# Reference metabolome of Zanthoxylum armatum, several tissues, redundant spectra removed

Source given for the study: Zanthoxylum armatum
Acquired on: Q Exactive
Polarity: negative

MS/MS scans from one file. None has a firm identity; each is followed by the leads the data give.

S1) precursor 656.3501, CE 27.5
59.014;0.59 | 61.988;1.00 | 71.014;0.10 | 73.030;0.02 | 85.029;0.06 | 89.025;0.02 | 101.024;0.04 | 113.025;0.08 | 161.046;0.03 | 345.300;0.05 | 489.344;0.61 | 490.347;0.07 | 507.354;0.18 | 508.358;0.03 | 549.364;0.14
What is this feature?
Fragments with one fitting formula: 113.025 C5H5O3-, 71.014 C3H3O2-, 59.014 C2H3O2-.

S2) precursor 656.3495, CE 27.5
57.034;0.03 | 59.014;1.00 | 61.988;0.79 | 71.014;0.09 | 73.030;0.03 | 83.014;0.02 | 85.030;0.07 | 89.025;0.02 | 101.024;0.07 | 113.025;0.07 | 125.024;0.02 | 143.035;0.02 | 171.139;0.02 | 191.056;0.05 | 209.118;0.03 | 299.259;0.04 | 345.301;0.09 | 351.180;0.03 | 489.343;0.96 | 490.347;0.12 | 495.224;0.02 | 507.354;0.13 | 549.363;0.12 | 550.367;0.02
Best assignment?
Fragments with one fitting formula: 85.030 C4H5O2-, 71.014 C3H3O2-, 59.014 C2H3O2-.

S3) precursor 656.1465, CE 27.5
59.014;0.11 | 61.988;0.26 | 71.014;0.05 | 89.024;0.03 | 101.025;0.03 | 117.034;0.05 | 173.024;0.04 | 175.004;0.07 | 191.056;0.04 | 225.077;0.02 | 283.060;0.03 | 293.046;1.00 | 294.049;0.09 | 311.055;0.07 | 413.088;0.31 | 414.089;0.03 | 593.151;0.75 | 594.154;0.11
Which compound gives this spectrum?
Fragments with one fitting formula: 117.034 C8H5O-, 59.014 C2H3O2-.

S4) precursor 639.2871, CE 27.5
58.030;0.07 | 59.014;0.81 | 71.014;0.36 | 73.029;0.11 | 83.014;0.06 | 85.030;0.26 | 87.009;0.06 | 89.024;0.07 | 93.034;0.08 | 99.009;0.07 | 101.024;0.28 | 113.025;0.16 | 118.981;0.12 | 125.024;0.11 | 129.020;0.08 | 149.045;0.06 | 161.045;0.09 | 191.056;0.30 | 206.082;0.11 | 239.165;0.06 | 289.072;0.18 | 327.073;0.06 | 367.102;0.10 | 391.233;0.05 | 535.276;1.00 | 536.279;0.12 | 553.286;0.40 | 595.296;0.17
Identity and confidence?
Fragments: 553.286 C25H45O13-, 535.276 C25H43O12-, 71.014 C3H3O2-, 59.014 C2H3O2-. Likely formula C28H48O16 ([M-H]-, ion C28H47O16-).

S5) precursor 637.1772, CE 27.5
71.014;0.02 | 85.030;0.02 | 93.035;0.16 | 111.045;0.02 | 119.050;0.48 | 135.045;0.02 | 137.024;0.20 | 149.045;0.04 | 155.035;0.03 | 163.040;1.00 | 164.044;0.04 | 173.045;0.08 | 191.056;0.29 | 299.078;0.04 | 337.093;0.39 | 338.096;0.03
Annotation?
Fragments: 337.093 C16H17O8-, 191.056 C7H11O6-, 163.040 C9H7O3-, 119.050 C8H7O-. Likely formula C29H34O16 ([M-H]-, ion C29H33O16-).

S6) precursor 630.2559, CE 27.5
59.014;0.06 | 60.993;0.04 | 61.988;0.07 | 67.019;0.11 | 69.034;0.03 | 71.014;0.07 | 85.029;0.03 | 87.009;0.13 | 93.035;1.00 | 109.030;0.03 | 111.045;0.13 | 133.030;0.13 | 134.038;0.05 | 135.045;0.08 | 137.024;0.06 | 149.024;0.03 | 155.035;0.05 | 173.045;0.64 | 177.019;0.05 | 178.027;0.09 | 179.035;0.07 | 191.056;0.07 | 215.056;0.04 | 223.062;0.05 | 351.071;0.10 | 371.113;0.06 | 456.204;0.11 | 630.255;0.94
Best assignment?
Fragments with one fitting formula: 111.045 C6H7O2-, 93.035 C6H5O-, 87.009 C3H3O3-. Commonly read as 93.035 (phenolate), though other structures fit.

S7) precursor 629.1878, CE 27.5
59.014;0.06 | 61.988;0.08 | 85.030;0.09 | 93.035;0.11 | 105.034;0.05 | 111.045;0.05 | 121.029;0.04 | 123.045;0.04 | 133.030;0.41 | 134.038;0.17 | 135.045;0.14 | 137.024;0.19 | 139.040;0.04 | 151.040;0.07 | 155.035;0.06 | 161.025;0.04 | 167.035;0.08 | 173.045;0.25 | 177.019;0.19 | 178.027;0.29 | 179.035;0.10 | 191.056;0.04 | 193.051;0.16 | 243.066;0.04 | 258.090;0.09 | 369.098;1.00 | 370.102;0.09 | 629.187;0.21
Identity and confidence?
Main product ions: 369.098 C20H17O7-, 177.019 C9H5O4-, 173.045 C7H9O5-, 133.030 C8H5O2-. Ion formula probably C31H33O14-.

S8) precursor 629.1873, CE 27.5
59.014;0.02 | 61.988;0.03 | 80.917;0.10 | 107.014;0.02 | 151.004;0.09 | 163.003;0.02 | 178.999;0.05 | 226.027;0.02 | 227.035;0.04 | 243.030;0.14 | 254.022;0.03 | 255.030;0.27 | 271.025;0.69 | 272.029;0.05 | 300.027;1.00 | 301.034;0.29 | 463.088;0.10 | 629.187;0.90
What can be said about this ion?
[M-H]- of C31H34O14; a weak lead is Cypellogin A, CC(C)(O)C1CC=C(C(=O)OCC2OC(Oc3c(-c4ccc(O)c(O)c4)oc4cc(O)cc(O)c4c3=O)C(O)C(O)C2O)CC1 or something close to it. Likely class: Flavonoids.
Chance of each structure for C31H34O14 [M-H]-: Cypellogin A, CC(C)(O)C1CC=C(C(=O)OCC2OC(Oc3c(-c4ccc(O)c(O)c4)oc4cc(O)cc(O)c4c3=O)C(O)C(O)C2O)CC1, p=0.63; something else, p=0.37

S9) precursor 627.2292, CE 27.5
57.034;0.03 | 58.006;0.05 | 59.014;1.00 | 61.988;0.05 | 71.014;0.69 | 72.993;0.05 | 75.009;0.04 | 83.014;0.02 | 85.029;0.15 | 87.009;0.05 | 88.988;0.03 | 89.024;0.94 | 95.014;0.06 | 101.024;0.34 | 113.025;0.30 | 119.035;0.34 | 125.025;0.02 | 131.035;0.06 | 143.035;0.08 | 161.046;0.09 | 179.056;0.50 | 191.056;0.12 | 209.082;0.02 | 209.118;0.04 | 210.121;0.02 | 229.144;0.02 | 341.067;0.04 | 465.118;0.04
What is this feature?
Likely formula C28H38O13 ([M+HCOO]-, ion C29H39O15-).
Chance of each structure for C28H38O13 [M+HCOO]-: COc1cc(C(OC2OC(CO)C(O)C(O)C2O)C(C)Oc2c(OC)cc(C=CCO)cc2OC)cc(OC)c1O (in silico), p=0.10; something else, p=0.90

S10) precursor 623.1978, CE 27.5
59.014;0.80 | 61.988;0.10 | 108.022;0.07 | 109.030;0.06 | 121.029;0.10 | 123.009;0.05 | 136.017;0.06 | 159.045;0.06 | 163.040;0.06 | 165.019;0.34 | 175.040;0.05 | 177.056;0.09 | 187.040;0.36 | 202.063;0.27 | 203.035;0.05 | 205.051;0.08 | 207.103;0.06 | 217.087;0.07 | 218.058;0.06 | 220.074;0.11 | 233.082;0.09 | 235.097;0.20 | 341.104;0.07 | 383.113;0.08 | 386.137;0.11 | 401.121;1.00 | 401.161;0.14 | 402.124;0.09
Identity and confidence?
Ion formula probably C29H35O15-.

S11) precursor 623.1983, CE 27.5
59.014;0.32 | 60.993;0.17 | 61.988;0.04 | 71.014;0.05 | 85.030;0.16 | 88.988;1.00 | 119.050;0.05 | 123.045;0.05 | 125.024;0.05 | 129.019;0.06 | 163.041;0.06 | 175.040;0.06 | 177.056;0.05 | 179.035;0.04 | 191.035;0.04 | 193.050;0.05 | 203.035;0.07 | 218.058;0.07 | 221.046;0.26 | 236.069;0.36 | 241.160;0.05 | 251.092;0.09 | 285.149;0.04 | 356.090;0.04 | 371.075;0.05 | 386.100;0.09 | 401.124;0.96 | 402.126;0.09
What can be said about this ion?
Likely formula C27H32O13 ([M+CH3COO]-, ion C29H35O15-).

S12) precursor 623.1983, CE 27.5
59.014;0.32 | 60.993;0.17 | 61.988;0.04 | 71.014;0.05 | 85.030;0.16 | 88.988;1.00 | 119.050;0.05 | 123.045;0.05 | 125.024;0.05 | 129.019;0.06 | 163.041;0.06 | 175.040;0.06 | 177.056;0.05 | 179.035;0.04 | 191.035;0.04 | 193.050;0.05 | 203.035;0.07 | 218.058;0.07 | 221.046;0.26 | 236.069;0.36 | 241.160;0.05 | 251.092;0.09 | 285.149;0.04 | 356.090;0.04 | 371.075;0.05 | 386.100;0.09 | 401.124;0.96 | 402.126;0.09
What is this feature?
Likely formula C27H32O13 ([M+CH3COO]-, ion C29H35O15-).

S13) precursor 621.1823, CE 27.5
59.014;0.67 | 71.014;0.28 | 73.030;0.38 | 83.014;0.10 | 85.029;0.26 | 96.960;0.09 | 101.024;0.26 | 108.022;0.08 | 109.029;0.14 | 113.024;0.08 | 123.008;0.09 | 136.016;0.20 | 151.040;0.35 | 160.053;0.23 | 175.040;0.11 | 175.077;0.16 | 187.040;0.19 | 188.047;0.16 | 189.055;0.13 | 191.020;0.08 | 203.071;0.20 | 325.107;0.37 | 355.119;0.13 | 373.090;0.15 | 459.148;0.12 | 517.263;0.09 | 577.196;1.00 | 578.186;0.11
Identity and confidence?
Main product ions: 151.040 C8H7O3-, 101.024 C4H5O3-, 85.029 C4H5O2-, 73.030 C3H5O2-, 71.014 C3H3O2-, 59.014 C2H3O2-. Likely formula C29H34O15 ([M-H]-, ion C29H33O15-).

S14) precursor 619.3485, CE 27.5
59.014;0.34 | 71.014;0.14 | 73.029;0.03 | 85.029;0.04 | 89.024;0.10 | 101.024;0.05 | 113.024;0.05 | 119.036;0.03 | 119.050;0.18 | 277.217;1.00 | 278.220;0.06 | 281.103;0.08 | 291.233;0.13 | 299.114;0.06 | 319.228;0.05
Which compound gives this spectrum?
Fragments with one fitting formula: 89.024 C3H5O3-, 71.014 C3H3O2-, 59.014 C2H3O2-.

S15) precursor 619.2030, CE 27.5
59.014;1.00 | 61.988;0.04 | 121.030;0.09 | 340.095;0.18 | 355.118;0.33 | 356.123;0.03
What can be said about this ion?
Peaks explained: 355.118 C20H19O6-, 121.030 C7H5O2-, 59.014 C2H3O2-. Ion formula probably C30H35O14-.

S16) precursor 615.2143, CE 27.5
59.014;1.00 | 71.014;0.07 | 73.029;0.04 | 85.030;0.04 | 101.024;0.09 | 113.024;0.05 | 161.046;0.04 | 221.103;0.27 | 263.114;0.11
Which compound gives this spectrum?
Main product ions: 263.114 C11H19O7-, 221.103 C9H17O6-, 113.024 C5H5O3-, 101.024 C4H5O3-, 71.014 C3H3O2-, 59.014 C2H3O2-. Likely formula C23H38O16 ([M+HCOO]-, ion C24H39O18-).

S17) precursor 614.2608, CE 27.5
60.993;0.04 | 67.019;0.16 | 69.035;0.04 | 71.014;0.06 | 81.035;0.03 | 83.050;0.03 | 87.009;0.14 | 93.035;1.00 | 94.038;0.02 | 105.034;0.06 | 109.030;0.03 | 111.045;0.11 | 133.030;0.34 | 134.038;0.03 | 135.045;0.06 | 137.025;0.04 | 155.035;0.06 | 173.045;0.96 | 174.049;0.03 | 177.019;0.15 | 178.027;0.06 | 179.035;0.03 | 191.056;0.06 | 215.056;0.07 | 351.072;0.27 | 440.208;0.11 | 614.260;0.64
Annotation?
Fragments with one fitting formula: 93.035 C6H5O-, 87.009 C3H3O3-, 67.019 C4H3O-. Commonly read as 93.035 (phenolate), though other structures fit. Formula candidates: C32H40NO11- (score 0.73, explains 100%). Top candidate: [M-H]- of C32H41NO11.

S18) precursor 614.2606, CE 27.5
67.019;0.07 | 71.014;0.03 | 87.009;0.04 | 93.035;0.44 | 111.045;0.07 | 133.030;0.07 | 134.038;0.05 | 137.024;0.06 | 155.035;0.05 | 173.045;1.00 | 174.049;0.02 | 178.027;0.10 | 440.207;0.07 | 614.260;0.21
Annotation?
Formula candidates: C32H40NO11- (score 0.62, explains 95%). Top candidate: [M-H]- of C32H41NO11. Assuming C32H40NO11-: fragments: 440.207 C25H30NO6-, 173.045 C7H9O5-, 93.035 C6H5O-, 67.019 C4H3O-.

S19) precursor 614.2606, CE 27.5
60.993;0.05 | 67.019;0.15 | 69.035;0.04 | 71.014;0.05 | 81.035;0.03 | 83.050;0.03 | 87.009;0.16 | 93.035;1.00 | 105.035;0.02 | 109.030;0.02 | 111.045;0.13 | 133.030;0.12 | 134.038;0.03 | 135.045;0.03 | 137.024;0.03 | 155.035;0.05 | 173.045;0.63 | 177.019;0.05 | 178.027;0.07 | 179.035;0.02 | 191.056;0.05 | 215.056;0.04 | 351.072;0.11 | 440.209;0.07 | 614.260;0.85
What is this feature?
Fragments with one fitting formula: 93.035 C6H5O-, 87.009 C3H3O3-, 67.019 C4H3O-. Commonly read as 93.035 (phenolate), though other structures fit. Formula candidates: C32H40NO11- (score 0.62, explains 97%). Top candidate: [M-H]- of C32H41NO11.
